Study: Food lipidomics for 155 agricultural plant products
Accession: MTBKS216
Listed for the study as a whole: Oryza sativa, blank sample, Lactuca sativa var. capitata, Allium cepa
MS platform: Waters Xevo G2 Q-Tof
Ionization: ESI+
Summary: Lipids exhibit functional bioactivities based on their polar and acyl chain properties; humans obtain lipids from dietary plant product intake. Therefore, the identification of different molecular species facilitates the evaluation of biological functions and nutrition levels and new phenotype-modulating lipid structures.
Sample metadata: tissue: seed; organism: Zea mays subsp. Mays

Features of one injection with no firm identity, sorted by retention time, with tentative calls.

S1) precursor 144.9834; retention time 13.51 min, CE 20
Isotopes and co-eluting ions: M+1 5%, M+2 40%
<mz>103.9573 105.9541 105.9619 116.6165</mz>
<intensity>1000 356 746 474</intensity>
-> Reads as inorganic or metal-containing ion. (p = 0.80)

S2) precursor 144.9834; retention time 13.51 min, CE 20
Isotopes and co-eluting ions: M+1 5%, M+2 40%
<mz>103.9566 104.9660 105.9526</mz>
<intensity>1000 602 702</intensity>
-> Reads as inorganic or metal-containing ion. (p = 0.80)

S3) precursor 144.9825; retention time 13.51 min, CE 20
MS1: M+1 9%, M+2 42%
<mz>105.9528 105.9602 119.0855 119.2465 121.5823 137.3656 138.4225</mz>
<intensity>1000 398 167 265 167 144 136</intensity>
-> Ion formula probably C5H2N2NaS+. This scan alone may not settle the call. Much of the strong signal is not assigned to this ion.
